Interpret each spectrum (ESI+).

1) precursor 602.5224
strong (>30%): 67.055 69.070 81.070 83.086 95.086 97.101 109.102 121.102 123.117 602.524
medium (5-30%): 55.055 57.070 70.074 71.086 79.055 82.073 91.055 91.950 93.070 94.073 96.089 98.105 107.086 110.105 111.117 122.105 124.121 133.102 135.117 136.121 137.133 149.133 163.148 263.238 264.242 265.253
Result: Fragments with one fitting formula: 95.086 C7H11+, 81.070 C6H9+, 67.055 C5H7+. No formula scored well. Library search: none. Retention time: 1268 s. CE 27.5.

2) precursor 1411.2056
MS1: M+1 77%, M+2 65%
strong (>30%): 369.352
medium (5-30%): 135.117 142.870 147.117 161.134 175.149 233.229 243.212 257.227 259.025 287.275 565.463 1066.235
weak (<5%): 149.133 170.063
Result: Likely the lipid CE 22:6 (C49H76O2, [2M+NH4]+). This ion alone may not settle the call. (p = 0.75). Retention time: 1268 s. CE 27.5.

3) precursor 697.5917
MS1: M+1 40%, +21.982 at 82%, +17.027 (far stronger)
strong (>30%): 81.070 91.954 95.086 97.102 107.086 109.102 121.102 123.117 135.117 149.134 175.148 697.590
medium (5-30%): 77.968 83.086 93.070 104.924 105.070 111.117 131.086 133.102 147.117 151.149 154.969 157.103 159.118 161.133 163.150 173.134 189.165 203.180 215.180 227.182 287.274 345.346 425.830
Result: Best ion formula, uncertain: C49H77O2+. This ion alone may not settle the call. (p = 0.84). Retention time: 1268 s. CE 27.5.

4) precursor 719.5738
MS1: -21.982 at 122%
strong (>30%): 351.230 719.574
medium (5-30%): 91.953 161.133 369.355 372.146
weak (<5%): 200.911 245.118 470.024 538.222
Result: Likely the lipid CE 22:6 (C49H76O2, [M+Na]+). This ion alone may not settle the call. (p = 0.76). Retention time: 1268 s. CE 27.5.

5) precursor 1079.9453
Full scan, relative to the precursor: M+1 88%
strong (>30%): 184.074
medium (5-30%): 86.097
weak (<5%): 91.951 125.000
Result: Best ion formula, uncertain: C65H128N2O7P+. (p = 0.71). Retention time: 1269 s. CE 27.5.

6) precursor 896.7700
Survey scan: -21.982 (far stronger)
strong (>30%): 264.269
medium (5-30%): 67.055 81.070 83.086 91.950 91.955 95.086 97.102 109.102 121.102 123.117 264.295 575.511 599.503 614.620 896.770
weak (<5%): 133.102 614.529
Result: Best ion formula, uncertain: C57H102NO6+. A better scan would help confirm this. (p = 0.76). Retention time: 1269 s. CE 27.5.

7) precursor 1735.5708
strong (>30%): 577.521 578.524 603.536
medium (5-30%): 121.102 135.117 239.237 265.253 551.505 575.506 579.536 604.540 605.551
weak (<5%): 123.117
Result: Ion formula C110H208NO12+; adduct and structure open. This ion alone may not settle the call. Some main peaks are unassigned, so the spectrum may be mixed. Retention time: 1270 s. CE 27.5.

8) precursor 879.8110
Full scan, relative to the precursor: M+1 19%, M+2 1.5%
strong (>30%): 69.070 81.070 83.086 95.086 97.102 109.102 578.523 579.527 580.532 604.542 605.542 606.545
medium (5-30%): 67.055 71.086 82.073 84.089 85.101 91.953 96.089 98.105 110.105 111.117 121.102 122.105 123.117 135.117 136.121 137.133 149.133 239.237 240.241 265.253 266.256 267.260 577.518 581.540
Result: Best ion formula, uncertain: C54H107N2O6+. This ion alone may not settle the call. (p = 0.89). Retention time: 1270 s. CE 27.5.

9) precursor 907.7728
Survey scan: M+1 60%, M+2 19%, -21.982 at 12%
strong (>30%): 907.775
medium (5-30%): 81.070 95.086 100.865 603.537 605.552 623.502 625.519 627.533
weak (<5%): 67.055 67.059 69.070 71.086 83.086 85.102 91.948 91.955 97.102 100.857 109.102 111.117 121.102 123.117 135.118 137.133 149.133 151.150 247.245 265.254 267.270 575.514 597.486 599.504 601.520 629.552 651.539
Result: Fragment formulas: 623.502 C39H68NaO4+, 109.102 C8H13+, 97.102 C7H13+, 95.086 C7H11+, 83.086 C6H11+, 81.070 C6H9+. Best ion formula, uncertain: C57H104NaO6+. Retention time: 1270 s. CE 27.5.

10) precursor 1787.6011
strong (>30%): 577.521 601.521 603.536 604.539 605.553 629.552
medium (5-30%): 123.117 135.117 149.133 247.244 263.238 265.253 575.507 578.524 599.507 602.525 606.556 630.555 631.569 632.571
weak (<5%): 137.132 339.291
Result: Ion formula C114H212NO12+; adduct and structure open. This ion alone may not settle the call. Some main peaks are unassigned, so the spectrum may be mixed. Retention time: 1270 s. CE 27.5.

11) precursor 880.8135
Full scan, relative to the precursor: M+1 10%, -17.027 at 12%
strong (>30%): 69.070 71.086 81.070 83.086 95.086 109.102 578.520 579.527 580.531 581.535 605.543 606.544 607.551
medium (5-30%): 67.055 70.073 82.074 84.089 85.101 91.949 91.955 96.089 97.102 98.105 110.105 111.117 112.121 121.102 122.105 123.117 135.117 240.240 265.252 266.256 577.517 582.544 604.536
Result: Fragments with one fitting formula: 95.086 C7H11+, 83.086 C6H11+, 81.070 C6H9+. No formula scored well. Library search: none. Retention time: 1271 s. CE 27.5.

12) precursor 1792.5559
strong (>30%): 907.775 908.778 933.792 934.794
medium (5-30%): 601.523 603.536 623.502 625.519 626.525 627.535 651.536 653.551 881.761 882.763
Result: Ion formula C114H208NaO12+; adduct and structure open. This ion alone may not settle the call. Some main peaks are unassigned, so the spectrum may be mixed. Retention time: 1271 s. CE 27.5.

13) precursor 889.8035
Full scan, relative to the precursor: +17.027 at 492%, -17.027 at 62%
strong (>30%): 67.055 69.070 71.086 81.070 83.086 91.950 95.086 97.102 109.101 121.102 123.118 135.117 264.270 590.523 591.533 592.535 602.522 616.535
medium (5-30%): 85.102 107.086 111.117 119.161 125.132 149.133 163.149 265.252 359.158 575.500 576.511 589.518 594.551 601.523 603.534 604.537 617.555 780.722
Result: Best ion formula, uncertain: C55H105N2O6+. This ion alone may not settle the call. (p = 0.64). Retention time: 1271 s. CE 27.5.

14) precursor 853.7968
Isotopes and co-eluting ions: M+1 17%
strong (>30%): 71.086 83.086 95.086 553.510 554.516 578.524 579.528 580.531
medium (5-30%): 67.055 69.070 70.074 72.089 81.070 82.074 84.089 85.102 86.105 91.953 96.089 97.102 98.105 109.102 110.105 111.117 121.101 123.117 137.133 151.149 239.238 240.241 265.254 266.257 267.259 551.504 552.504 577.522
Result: Fragments with one fitting formula: 95.086 C7H11+, 83.086 C6H11+, 71.086 C5H11+. No formula scored well. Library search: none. Retention time: 1273 s. CE 27.5.

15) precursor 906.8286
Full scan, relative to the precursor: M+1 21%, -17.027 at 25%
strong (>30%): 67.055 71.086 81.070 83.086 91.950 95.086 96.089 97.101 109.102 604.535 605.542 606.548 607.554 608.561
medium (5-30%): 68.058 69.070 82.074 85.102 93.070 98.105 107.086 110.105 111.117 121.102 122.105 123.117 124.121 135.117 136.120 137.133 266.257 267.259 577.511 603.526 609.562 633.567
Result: Best ion formula, uncertain: C57H110NO6+. The selected precursor is its M+2 isotope peak. (p = 0.79). Retention time: 1273 s. CE 27.5.

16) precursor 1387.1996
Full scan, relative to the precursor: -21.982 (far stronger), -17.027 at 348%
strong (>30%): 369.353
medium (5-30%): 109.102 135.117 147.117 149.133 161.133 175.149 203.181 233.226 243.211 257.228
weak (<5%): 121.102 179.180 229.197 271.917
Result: Fragments with one fitting formula: 161.133 C12H17+, 147.117 C11H15+, 135.117 C10H15+. No formula scored well. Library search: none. Retention time: 1273 s. CE 27.5.

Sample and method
Sample origin: Mus musculus
Instrument: Thermo Q Exactive Orbitrap
Study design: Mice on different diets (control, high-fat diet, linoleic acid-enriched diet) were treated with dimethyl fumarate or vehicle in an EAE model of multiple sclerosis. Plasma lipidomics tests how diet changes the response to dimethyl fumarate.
Run details: treatment: vehicle; material: blood plasma; medium: control diet; sample source: Plasma; diet: ctrl
Dataset: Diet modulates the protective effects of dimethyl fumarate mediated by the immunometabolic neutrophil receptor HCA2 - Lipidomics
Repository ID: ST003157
